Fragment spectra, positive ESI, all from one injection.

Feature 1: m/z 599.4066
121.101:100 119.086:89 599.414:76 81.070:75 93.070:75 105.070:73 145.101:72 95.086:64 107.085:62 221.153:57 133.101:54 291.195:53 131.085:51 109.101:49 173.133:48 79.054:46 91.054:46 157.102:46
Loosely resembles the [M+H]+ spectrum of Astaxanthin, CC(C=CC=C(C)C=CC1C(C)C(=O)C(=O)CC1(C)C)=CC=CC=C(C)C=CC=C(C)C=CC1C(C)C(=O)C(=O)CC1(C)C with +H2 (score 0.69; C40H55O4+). Candidate ion formulas, none certain: C33H60O7P+ (score 0.65, explains 100%); C35H55N2O6+ (score 0.28, explains 100%). Top candidate: [M+H]+ of C33H59O7P. Assuming C33H60O7P+: main product ions: 291.195 C18H27O3+, 221.153 C14H21O2+, 173.133 C13H17+, 157.102 C12H13+, 145.101 C11H13+, 133.101 C10H13+, 131.085 C10H11+, 121.101 C9H13+, 119.086 C9H11+, 109.101 C8H13+, 107.085 C8H11+, 105.070 C8H9+, 95.086 C7H11+, 93.070 C7H9+, 91.054 C7H7+, 81.070 C6H9+, 79.054 C6H7+. tR 14.0 min.

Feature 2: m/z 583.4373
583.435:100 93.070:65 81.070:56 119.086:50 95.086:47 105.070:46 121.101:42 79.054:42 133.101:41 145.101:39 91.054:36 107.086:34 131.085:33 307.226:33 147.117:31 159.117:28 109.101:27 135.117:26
Ion formula probably C37H59O5+. tR 14.0 min.
Assigned peaks: 79.054 C6H7+; 81.070 C6H9+; 91.054 C7H7+; 93.070 C7H9+; 95.086 C7H11+; 105.070 C8H9+; 107.086 C8H11+; 109.101 C8H13+; 119.086 C9H11+; 121.101 C9H13+; 131.085 C10H11+; 133.101 C10H13+; 135.117 C10H15+; 145.101 C11H13+; 147.117 C11H15+; 159.117 C12H15+; 307.226 C19H31O3+; 583.435 precursor

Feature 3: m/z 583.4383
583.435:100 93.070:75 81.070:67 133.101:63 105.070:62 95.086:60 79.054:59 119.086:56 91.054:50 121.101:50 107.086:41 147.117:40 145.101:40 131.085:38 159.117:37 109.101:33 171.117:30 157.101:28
Ion formula probably C37H59O5+. tR 14.0 min.
Assigned peaks: 79.054 C6H7+; 81.070 C6H9+; 91.054 C7H7+; 93.070 C7H9+; 95.086 C7H11+; 105.070 C8H9+; 107.086 C8H11+; 109.101 C8H13+; 119.086 C9H11+; 121.101 C9H13+; 131.085 C10H11+; 133.101 C10H13+; 145.101 C11H13+; 147.117 C11H15+; 157.101 C12H13+; 159.117 C12H15+; 171.117 C13H15+; 583.435 precursor

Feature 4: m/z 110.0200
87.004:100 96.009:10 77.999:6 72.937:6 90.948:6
Reads as magnesium adduct ion (MgC2H4N3O+). tR 14.1 min.

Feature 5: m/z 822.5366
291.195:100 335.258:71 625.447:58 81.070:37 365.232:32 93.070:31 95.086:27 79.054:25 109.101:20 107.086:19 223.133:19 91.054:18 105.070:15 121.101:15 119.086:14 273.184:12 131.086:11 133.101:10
Likely formula C45H72O12 ([M+NH4]+, ion C45H76NO12+). tR 14.1 min.
Assigned peaks: 79.054 C6H7+; 81.070 C6H9+; 91.054 C7H7+; 93.070 C7H9+; 95.086 C7H11+; 105.070 C8H9+; 107.086 C8H11+; 109.101 C8H13+; 119.086 C9H11+; 121.101 C9H13+; 131.086 C10H11+; 133.101 C10H13+; 223.133 C13H19O3+; 273.184 C18H25O2+; 291.195 C18H27O3+; 335.258 C21H35O3+; 365.232 C21H33O5+; 625.447 C39H61O6+

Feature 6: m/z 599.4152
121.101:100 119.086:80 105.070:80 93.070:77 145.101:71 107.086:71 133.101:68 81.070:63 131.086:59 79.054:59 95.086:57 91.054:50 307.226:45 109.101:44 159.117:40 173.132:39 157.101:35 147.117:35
Candidate ion formulas, none certain: C33H59O9+ (score 0.80, explains 100%). Top candidate: [M+H]+ of C33H58O9. Assuming C33H59O9+: fragments: 307.226 C19H31O3+, 173.132 C13H17+, 159.117 C12H15+, 157.101 C12H13+, 147.117 C11H15+, 145.101 C11H13+, 133.101 C10H13+, 131.086 C10H11+, 121.101 C9H13+, 119.086 C9H11+, 109.101 C8H13+, 107.086 C8H11+, 105.070 C8H9+, 95.086 C7H11+, 93.070 C7H9+, 91.054 C7H7+, 81.070 C6H9+, 79.054 C6H7+. tR 14.1 min.

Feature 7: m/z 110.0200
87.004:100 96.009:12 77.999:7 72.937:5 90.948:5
Reads as magnesium adduct ion (MgC2H4N3O+). tR 14.2 min.

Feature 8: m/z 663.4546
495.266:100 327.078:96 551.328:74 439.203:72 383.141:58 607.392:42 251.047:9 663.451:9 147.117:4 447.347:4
Candidate ion formulas, none certain: C42H64O4P+ (score 0.32, explains 98%). Mass differences fit C4H8 to 607.392. tR 14.4 min.

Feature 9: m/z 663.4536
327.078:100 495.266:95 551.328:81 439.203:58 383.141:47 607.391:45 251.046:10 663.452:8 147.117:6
Candidate ion formulas, none certain: C42H64O4P+ (score 0.69, explains 100%). Top candidate: [M+H]+ of C42H63O4P. Assuming C42H64O4P+: main product ions: 607.391 C38H56O4P+, 551.328 C34H48O4P+, 495.266 C30H40O4P+, 439.203 C26H32O4P+, 383.141 C22H24O4P+, 327.078 C18H16O4P+, 251.046 C12H12O4P+, 147.117 C11H15+. Mass differences fit C4H8 to 607.391. tR 14.4 min.

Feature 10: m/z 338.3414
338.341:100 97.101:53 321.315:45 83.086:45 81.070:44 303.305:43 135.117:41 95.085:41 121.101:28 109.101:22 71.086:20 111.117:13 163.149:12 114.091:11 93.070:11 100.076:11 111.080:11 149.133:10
Likely formula C22H43NO ([M+H]+, ion C22H44NO+). Likely class: Fatty Acyls. tR 14.5 min.
Assigned peaks: 71.086 C5H11+; 81.070 C6H9+; 83.086 C6H11+; 93.070 C7H9+; 95.085 C7H11+; 97.101 C7H13+; 100.076 C5H10NO+; 109.101 C8H13+; 111.080 C7H11O+; 111.117 C8H15+; 114.091 C6H12NO+; 121.101 C9H13+; 135.117 C10H15+; 149.133 C11H17+; 163.149 C12H19+; 303.305 C22H39+ (H2O + NH3 lost); 321.315 C22H41O+ (NH3 lost); 338.341 precursor

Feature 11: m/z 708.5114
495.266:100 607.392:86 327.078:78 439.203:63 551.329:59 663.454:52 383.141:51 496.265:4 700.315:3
Candidate ion formulas, none certain: C44H71NO4P+ (score 0.17, explains 92%). Mass differences fit C2H7N to 663.454. tR 14.6 min.

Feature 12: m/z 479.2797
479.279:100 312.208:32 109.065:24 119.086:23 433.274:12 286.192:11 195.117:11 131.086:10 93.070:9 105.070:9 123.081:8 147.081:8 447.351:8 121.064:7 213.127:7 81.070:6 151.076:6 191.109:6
Ion formula probably C30H39O5+. tR 14.8 min.
Assigned peaks: 81.070 C6H9+; 93.070 C7H9+; 105.070 C8H9+; 109.065 C7H9O+; 119.086 C9H11+; 121.064 C8H9O+; 123.081 C8H11O+; 131.086 C10H11+; 147.081 C10H11O+; 151.076 C9H11O2+; 195.117 C15H15+; 213.127 C15H17O+; 286.192 C19H26O2+•; 312.208 C21H28O2+•; 433.274 C29H37O3+ (CH2O2 lost); 479.279 precursor

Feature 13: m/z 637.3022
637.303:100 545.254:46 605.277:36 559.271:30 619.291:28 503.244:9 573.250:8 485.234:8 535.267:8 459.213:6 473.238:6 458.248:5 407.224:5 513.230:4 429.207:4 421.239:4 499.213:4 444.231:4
Ion formula probably C37H41N4O6+. Likely class: Tetrapyrroles and derivatives. A better scan would help confirm this. tR 15.1 min.
Assigned peaks: 444.231 C32H30NO+; 458.248 C33H32NO+; 473.238 C24H33N4O6+; 499.213 C31H31O6+; 535.267 C30H37N3O6+•; 545.254 C34H33N4O3+ (C3H8O3 lost); 559.271 C35H35N4O3+ (C2H6O3 lost); 573.250 C35H33N4O4+ (C2H8O2 lost); 605.277 C36H37N4O5+ (CH4O lost); 619.291 C37H39N4O5+ (H2O lost); 637.303 precursor

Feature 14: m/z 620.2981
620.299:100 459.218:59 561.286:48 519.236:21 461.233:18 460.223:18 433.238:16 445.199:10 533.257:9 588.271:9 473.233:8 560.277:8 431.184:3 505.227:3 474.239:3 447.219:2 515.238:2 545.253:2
Mass differences fit CH4O to 588.271, C2H4O2 to 560.277. tR 15.1 min.

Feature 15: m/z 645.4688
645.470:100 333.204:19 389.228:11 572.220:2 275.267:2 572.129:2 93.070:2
Ion formula probably C37H66NaO7+. A better scan would help confirm this. tR 15.2 min.
Possible structures for C37H66O7 [M+Na]+ (probability): Bullatacin, CCCCCCCCCCC(O)C1CCC(C2CCC(C(O)CCCCCCCCCCC(O)CC3=CC(C)OC3=O)O2)O1 (0.20); something else (0.80)
Assigned peaks: 93.070 C7H9+; 333.204 C18H30NaO4+; 645.470 precursor

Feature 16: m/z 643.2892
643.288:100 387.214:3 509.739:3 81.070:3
Likely formula C37H40N4O5 ([M+Na]+, ion C37H40N4NaO5+). Another ion of the same compound would help confirm this. tR 15.3 min.
Assigned peaks: 81.070 C6H9+; 643.288 precursor

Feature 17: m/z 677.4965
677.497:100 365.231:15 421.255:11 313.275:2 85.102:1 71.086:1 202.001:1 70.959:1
Ion formula probably C38H70NaO8+. tR 15.3 min.
Assigned peaks: 71.086 C5H11+; 85.102 C6H13+; 313.275 C19H37O3+; 421.255 C22H38NaO6+; 677.497 precursor

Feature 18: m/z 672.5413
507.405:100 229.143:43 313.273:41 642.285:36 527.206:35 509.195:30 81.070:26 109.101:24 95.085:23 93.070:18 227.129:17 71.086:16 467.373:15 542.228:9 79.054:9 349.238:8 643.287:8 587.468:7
Likely formula C38H70O8 ([M+NH4]+, ion C38H74NO8+). tR 15.4 min.
Assigned peaks: 71.086 C5H11+; 79.054 C6H7+; 81.070 C6H9+; 93.070 C7H9+; 95.085 C7H11+; 109.101 C8H13+; 227.129 C12H19O4+; 229.143 C12H21O4+; 313.273 C19H37O3+; 349.238 C21H33O4+; 467.373 C28H51O5+; 587.468 C37H63O5+ (CH11NO3 lost)

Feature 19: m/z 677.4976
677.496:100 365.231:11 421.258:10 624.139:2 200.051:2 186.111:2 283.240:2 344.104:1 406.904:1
Ion formula probably C38H70NaO8+. tR 15.4 min.

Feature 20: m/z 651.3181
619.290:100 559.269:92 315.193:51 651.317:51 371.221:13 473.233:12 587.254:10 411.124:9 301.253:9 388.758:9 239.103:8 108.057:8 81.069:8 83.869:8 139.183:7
Ion formula probably C38H43N4O6+. Likely class: Tetrapyrroles and derivatives. tR 15.5 min.
Possible structures for C38H42N4O6 [M+H]+ (probability): COC(=O)CCc1c(C)c2cc3nc(cc4nc(cc5[nH]c(cc1[nH]2)c(CCC(=O)OC)c5C)C(CC1CO1)=C4C)C(CC1CO1)=C3C (0.13); COC(=O)CCC1=C(C)c2cc3[nH]c(cc4[nH]c(cc5nc(cc1n2)C(CCC(=O)OC)=C5C)c(C(C)C=O)c4C)c(C(C)C=O)c3C (0.09); COC(=O)CCC1=C(C)c2cc3[nH]c(cc4nc(cc5[nH]c(cc1n2)c(CCC(=O)OC)c5C)C(CC1CO1)=C4C)c(CC1CO1)c3C (0.07); CCc1c(C)c2cc3[nH]c(cc4nc(c5c6nc(cc1[nH]2)C(C)=C6C1(C5)OCCO1)C(CCC(=O)OC)C4C)c(C)c3C=CC(=O)OC (0.07); COC(=O)CCc1c(C)c2cc3nc(cc4nc(cc5[nH]c(cc1[nH]2)c(CCC(=O)OC)c5C)C(CC(C)=O)=C4C)C(CC1CO1)=C3C (0.06); something else (0.58)
Assigned peaks: 81.069 C6H9+; 239.103 C11H15N2O4+; 301.253 C21H33O+; 315.193 C15H27N2O5+; 371.221 C23H31O4+; 411.124 C26H19O5+; 559.269 C35H35N4O3+ (C3H8O3 lost); 587.254 C37H35N2O5+ (CH8N2O lost); 619.290 C37H39N4O5+ (CH4O lost); 651.317 precursor

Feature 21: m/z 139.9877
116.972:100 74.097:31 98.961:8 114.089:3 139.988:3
Reads as inorganic or metal-containing ion. A better scan would help confirm this. tR 15.5 min.

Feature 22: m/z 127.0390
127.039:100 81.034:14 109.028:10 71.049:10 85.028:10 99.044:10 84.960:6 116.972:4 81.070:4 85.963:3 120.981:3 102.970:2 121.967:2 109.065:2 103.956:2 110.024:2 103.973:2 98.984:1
The ion is C6H7O3+. A better scan would help confirm this. tR 15.6 min.
Assigned peaks: 71.049 C4H7O+ (C2O2 lost); 81.034 C5H5O+ (CH2O2 lost); 85.028 C4H5O2+ (C2H2O lost); 99.044 C5H7O2+ (CO lost); 109.028 C6H5O2+ (H2O lost); 127.039 precursor

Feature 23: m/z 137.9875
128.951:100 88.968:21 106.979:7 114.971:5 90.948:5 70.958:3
Reads as inorganic or metal-containing ion. tR 15.6 min.

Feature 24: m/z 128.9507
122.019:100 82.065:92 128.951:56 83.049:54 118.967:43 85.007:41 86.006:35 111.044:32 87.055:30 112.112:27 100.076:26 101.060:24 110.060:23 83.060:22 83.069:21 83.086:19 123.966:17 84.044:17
Unknown. tR 15.6 min.

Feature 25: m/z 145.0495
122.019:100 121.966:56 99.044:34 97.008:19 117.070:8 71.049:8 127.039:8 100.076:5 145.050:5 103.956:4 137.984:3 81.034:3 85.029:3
The ion is C6H9O4+. Some main peaks are unassigned, so the spectrum may be mixed. tR 15.6 min.

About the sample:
Source: Solanum lycopersicum
Mass spectrometer: Q Exactive
Material: Leaves
Extract: methanol-water (1:1)
Method: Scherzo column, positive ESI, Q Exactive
Dataset: Tomato Endophyte Positive Mode
Keywords: Tomato, Endophyte
Repository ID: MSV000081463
